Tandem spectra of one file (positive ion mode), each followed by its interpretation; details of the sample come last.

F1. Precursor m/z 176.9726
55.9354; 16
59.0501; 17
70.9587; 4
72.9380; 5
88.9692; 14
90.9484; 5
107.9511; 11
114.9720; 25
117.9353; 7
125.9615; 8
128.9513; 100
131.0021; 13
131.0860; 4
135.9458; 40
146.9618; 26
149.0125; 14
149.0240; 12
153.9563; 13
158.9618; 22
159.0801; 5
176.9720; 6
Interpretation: Likely inorganic or metal-containing ion. Eluted at 514 s.

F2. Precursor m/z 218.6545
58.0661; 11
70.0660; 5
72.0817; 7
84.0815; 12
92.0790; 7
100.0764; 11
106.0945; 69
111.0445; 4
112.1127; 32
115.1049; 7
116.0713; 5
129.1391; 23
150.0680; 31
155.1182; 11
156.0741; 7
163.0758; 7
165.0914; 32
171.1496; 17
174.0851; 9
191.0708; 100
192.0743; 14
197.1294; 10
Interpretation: No formula scored well. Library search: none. Eluted at 519 s.

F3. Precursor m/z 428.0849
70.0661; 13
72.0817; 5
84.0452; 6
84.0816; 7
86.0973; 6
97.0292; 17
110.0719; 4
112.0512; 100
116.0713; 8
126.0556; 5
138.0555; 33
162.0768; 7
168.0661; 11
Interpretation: Fragments with one fitting formula: 138.0555 C7H8NO2+, 116.0713 C5H10NO2+, 112.0512 C4H6N3O+, 97.0292 C5H5O2+, 86.0973 C5H12N+, 84.0816 C5H10N+, 84.0452 C4H6NO+, 72.0817 C4H10N+, 70.0661 C4H8N+. Ranked ion formulas (unconfirmed): C18H14N5O8+ 0.15. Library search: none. Eluted at 520 s.

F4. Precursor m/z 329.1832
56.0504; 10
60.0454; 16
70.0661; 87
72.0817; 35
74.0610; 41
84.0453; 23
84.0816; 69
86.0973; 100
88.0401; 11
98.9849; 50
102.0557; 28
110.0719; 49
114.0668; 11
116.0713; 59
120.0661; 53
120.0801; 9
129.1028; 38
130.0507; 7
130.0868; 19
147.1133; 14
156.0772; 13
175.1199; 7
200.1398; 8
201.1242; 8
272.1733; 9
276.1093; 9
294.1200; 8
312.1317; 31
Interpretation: Tentative composition C14H25N4O5+. Eluted at 520 s.
Fragment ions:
56.0504: C3H6N+
60.0454: C2H6NO+
70.0661: C4H8N+
72.0817: C4H10N+
74.0610: C3H8NO+
84.0453: C4H6NO+
84.0816: C5H10N+
86.0973: C5H12N+
88.0401: C3H6NO2+
102.0557: C4H8NO2+
110.0719: C5H8N3+
114.0668: C4H8N3O+
116.0713: C5H10NO2+
120.0661: C4H10NO3+
129.1028: C6H13N2O+
130.0507: C5H8NO3+
130.0868: C6H12NO2+
147.1133: C6H15N2O2+
156.0772: C6H10N3O2+
175.1199: C6H15N4O2+
200.1398: C9H18N3O2+
201.1242: C9H17N2O3+

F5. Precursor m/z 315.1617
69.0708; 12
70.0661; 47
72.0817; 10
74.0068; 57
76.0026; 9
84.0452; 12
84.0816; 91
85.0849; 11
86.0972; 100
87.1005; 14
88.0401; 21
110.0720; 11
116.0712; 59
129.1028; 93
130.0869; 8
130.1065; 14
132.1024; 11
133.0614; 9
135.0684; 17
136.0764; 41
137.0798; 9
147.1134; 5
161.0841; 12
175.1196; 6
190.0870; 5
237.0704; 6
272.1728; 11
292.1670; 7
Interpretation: Fragments with one fitting formula: 110.0720 C5H8N3+, 88.0401 C3H6NO2+, 86.0972 C5H12N+, 84.0816 C5H10N+, 84.0452 C4H6NO+, 72.0817 C4H10N+, 70.0661 C4H8N+, 69.0708 C5H9+. Often a marker: 86.0972 (leucine or isoleucine immonium), 84.0816 (lysine or pipecolate immonium), 70.0661 (proline immonium); isomers are possible. No formula scored well. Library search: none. Eluted at 523 s.

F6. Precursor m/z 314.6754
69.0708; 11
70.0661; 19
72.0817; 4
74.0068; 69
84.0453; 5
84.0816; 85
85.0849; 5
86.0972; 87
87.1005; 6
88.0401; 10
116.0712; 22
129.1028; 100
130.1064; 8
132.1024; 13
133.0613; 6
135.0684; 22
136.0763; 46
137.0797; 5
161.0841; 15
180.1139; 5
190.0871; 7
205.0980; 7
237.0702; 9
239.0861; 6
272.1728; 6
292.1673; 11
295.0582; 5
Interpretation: Fragments with one fitting formula: 88.0401 C3H6NO2+, 86.0972 C5H12N+, 84.0816 C5H10N+, 70.0661 C4H8N+, 69.0708 C5H9+. Often a marker: 86.0972 (leucine or isoleucine immonium), 84.0816 (lysine or pipecolate immonium), 70.0661 (proline immonium); isomers are possible. No formula scored well. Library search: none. Eluted at 524 s.

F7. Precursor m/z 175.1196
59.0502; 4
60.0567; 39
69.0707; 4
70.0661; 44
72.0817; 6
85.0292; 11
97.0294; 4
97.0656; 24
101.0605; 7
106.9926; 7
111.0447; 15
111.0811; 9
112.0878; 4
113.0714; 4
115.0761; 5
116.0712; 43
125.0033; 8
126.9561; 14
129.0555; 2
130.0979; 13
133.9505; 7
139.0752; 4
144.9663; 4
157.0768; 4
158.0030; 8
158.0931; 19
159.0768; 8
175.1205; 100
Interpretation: [M+H]+ of C6H14N4O2; best candidate, uncertain: Arginine, NC(N)=NCCCC(N)C(=O)O. Likely class: Carboxylic acids and derivatives. Eluted at 524 s.
Ranked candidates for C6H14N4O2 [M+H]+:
Arginine, NC(N)=NCCCC(N)C(=O)O: 58%
none of these: 42%
Fragment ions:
59.0502: C3H7O+
70.0661: C4H8N+
72.0817: C4H10N+
85.0292: C4H5O2+ (loss of C2H10N4)
112.0878: C5H10N3+ (loss of CH5NO2)
113.0714: C5H9N2O+ (loss of CH6N2O)
116.0712: C5H10NO2+ (loss of CH5N3)
130.0979: C5H12N3O+ (loss of CH3NO)
158.0931: C6H12N3O2+ (loss of NH3)
175.1205: C6H15N4O2+ (precursor)

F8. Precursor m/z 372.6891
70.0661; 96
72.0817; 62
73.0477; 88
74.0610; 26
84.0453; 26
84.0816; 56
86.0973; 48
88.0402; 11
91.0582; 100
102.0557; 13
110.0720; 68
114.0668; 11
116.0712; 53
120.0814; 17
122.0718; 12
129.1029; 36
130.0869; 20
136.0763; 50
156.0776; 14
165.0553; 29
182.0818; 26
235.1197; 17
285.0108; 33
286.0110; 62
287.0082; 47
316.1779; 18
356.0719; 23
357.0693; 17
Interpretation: Fragments with one fitting formula: 156.0776 C6H10N3O2+, 136.0763 C8H10NO+, 130.0869 C6H12NO2+, 129.1029 C6H13N2O+, 122.0718 C6H8N3+, 120.0814 C8H10N+, 116.0712 C5H10NO2+, 114.0668 C4H8N3O+, 110.0720 C5H8N3+, 102.0557 C4H8NO2+, 88.0402 C3H6NO2+, 86.0973 C5H12N+, 84.0816 C5H10N+, 84.0453 C4H6NO+, 74.0610 C3H8NO+, 72.0817 C4H10N+, 70.0661 C4H8N+. Often a marker: 136.0763 (tyrosine immonium), 120.0814 (phenylalanine immonium), 110.0720 (histidine immonium); isomers are possible. No formula scored well. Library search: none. Eluted at 525 s.

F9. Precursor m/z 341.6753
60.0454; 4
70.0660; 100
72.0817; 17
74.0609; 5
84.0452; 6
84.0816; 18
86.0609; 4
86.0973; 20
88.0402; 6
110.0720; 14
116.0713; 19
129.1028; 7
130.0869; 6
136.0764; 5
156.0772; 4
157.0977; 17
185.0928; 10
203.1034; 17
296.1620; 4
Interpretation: Fragments with one fitting formula: 130.0869 C6H12NO2+, 129.1028 C6H13N2O+, 116.0713 C5H10NO2+, 110.0720 C5H8N3+, 88.0402 C3H6NO2+, 86.0973 C5H12N+, 84.0816 C5H10N+, 84.0452 C4H6NO+, 74.0609 C3H8NO+, 72.0817 C4H10N+, 70.0660 C4H8N+. Often a marker: 86.0973 (leucine or isoleucine immonium), 84.0816 (lysine or pipecolate immonium), 70.0660 (proline immonium); isomers are possible. No formula scored well. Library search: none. Eluted at 528 s.

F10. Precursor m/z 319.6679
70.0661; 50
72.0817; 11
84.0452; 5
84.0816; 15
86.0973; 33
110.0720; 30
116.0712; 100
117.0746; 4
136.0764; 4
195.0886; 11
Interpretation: Fragments with one fitting formula: 116.0712 C5H10NO2+, 110.0720 C5H8N3+, 86.0973 C5H12N+, 84.0816 C5H10N+, 72.0817 C4H10N+, 70.0661 C4H8N+. Often a marker: 110.0720 (histidine immonium), 86.0973 (leucine or isoleucine immonium), 84.0816 (lysine or pipecolate immonium); isomers are possible. No formula scored well. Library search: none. Eluted at 531 s.

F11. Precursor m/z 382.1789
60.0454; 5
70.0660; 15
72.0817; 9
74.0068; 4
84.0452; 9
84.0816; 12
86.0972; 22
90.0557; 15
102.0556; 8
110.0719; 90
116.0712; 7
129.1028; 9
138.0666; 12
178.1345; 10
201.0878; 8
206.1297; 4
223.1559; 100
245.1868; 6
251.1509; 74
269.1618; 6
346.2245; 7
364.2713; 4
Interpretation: Fragments with one fitting formula: 138.0666 C6H8N3O+, 129.1028 C6H13N2O+, 116.0712 C5H10NO2+, 110.0719 C5H8N3+, 102.0556 C4H8NO2+, 90.0557 C3H8NO2+, 86.0972 C5H12N+, 84.0816 C5H10N+, 84.0452 C4H6NO+, 72.0817 C4H10N+, 70.0660 C4H8N+. Often a marker: 110.0719 (histidine immonium), 86.0972 (leucine or isoleucine immonium), 70.0660 (proline immonium); isomers are possible. No formula scored well. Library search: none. Eluted at 535 s.

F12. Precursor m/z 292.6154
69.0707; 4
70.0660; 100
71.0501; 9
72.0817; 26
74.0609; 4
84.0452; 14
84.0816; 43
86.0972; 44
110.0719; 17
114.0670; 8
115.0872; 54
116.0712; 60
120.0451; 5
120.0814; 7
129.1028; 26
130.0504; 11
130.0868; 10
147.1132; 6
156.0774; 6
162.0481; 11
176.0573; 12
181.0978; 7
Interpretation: Fragments with one fitting formula: 86.0972 C5H12N+, 84.0816 C5H10N+, 84.0452 C4H6NO+, 72.0817 C4H10N+, 71.0501 C4H7O+, 70.0660 C4H8N+. Often a marker: 86.0972 (leucine or isoleucine immonium), 84.0816 (lysine or pipecolate immonium), 70.0660 (proline immonium); isomers are possible. No formula scored well. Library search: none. Eluted at 535 s.

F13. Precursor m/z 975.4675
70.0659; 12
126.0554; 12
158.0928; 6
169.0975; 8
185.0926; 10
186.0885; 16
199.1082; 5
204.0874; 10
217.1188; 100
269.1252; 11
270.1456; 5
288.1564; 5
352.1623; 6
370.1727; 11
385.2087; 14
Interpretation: Tentative composition C40H67N10O18+. This ion alone may not settle the call. Eluted at 535 s.
Fragment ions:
70.0659: C4H8N+
126.0554: C6H8NO2+
158.0928: C6H12N3O2+
169.0975: C8H13N2O2+
185.0926: C8H13N2O3+
186.0885: C7H12N3O3+
199.1082: C9H15N2O3+
204.0874: C8H14NO5+
217.1188: C9H17N2O4+
270.1456: C12H20N3O4+
288.1564: C12H22N3O5+

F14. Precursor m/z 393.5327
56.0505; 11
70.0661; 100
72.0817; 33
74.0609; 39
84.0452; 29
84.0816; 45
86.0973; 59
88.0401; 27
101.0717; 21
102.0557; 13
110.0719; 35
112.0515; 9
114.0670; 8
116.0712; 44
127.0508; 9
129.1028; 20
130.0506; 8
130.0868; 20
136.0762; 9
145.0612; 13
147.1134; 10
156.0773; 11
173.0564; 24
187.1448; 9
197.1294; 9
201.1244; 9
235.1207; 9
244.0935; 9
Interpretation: Fragments with one fitting formula: 173.0564 C6H9N2O4+, 156.0773 C6H10N3O2+, 147.1134 C6H15N2O2+, 145.0612 C5H9N2O3+, 136.0762 C8H10NO+, 130.0868 C6H12NO2+, 130.0506 C5H8NO3+, 129.1028 C6H13N2O+, 127.0508 C5H7N2O2+, 116.0712 C5H10NO2+, 114.0670 C4H8N3O+, 112.0515 C4H6N3O+, 110.0719 C5H8N3+, 102.0557 C4H8NO2+, 101.0717 C4H9N2O+, 88.0401 C3H6NO2+, 86.0973 C5H12N+, 84.0816 C5H10N+, 84.0452 C4H6NO+, 74.0609 C3H8NO+, 72.0817 C4H10N+, 70.0661 C4H8N+. Often a marker: 110.0719 (histidine immonium), 86.0973 (leucine or isoleucine immonium), 84.0816 (lysine or pipecolate immonium); isomers are possible. No formula scored well. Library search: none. Eluted at 538 s.

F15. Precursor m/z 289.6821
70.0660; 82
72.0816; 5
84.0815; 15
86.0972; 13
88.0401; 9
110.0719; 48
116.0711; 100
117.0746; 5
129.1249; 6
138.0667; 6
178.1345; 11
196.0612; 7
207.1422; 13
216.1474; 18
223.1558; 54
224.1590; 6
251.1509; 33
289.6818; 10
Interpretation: Fragments with one fitting formula: 88.0401 C3H6NO2+, 86.0972 C5H12N+, 84.0815 C5H10N+, 72.0816 C4H10N+, 70.0660 C4H8N+. Often a marker: 84.0815 (lysine or pipecolate immonium), 70.0660 (proline immonium); isomers are possible. No formula scored well. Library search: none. Eluted at 540 s.

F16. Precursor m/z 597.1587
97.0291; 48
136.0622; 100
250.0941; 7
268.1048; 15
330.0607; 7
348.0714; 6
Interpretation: Tentatively Nc1ncnc2c1ncn2C1OC(COP(=O)(O)OC2C(CO)OC(n3cnc4c(N)ncnc43)C2O)C(O)C1O or a related isomer (C20H25N10O10P, [M+H]+). Likely class: Purine nucleotides. Eluted at 541 s.
Ranked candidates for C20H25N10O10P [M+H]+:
Nc1ncnc2c1ncn2C1OC(COP(=O)(O)OC2C(CO)OC(n3cnc4c(N)ncnc43)C2O)C(O)C1O: 32%
Nc1ncnc2c1ncn2C1OC(COP(=O)(O)OC2C(O)C(CO)OC2n2cnc3c(N)ncnc32)C(O)C1O: 10%
Nc1ncnc2c1ncn2C1OC(COP(=O)(O)OCC2OC(n3cnc4c(N)ncnc43)C(O)C2O)C(O)C1O: 4%
COC1OC(n2cnc3c(N)ncnc32)C(O)C1OP(=O)(O)OCC1OC(n2cnc3c(N)ncnc32)C(O)C1O: 4%
none of these: 50%
Fragment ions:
97.0291: C5H5O2+

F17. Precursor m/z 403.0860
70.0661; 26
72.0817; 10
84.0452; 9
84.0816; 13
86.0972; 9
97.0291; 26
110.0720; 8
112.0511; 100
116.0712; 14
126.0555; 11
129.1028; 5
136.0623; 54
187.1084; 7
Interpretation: Fragments with one fitting formula: 136.0623 C5H6N5+, 129.1028 C6H13N2O+, 126.0555 C6H8NO2+, 116.0712 C5H10NO2+, 112.0511 C4H6N3O+, 110.0720 C5H8N3+, 97.0291 C5H5O2+, 86.0972 C5H12N+, 84.0816 C5H10N+, 84.0452 C4H6NO+, 72.0817 C4H10N+, 70.0661 C4H8N+. Often a marker: 136.0623 (protonated adenine), 70.0661 (proline immonium); isomers are possible. No formula scored well. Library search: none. Eluted at 542 s.

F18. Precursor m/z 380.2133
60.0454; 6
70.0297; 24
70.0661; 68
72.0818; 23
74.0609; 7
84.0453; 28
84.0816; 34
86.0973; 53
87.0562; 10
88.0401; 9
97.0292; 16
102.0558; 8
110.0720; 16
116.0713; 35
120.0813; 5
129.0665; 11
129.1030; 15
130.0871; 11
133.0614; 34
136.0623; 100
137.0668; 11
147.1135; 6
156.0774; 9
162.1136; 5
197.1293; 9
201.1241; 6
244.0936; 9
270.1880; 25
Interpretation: Fragments with one fitting formula: 162.1136 C7H16NO3+, 156.0774 C6H10N3O2+, 147.1135 C6H15N2O2+, 136.0623 C5H6N5+, 130.0871 C6H12NO2+, 129.1030 C6H13N2O+, 129.0665 C5H9N2O2+, 120.0813 C8H10N+, 116.0713 C5H10NO2+, 110.0720 C5H8N3+, 102.0558 C4H8NO2+, 97.0292 C5H5O2+, 88.0401 C3H6NO2+, 87.0562 C3H7N2O+, 86.0973 C5H12N+, 84.0816 C5H10N+, 84.0453 C4H6NO+, 74.0609 C3H8NO+, 72.0818 C4H10N+, 70.0661 C4H8N+, 70.0297 C3H4NO+, 60.0454 C2H6NO+. Often a marker: 136.0623 (protonated adenine), 110.0720 (histidine immonium), 86.0973 (leucine or isoleucine immonium); isomers are possible. No formula scored well. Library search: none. Eluted at 544 s.

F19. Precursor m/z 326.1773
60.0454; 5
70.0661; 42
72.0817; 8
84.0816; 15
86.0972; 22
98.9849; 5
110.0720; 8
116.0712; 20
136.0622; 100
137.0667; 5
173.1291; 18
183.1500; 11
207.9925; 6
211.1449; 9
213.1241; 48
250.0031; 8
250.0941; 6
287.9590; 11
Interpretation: Fragments with one fitting formula: 136.0622 C5H6N5+, 116.0712 C5H10NO2+, 110.0720 C5H8N3+, 86.0972 C5H12N+, 84.0816 C5H10N+, 72.0817 C4H10N+, 70.0661 C4H8N+. Often a marker: 136.0622 (protonated adenine), 86.0972 (leucine or isoleucine immonium), 84.0816 (lysine or pipecolate immonium); isomers are possible. No formula scored well. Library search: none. Eluted at 544 s.

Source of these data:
Source given for the study: C57BL/6
MS platform: Q-Exactive
Study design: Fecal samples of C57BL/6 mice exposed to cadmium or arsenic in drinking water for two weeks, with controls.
Sample: method: nanoLC Q-Exactive positive DDA
Title: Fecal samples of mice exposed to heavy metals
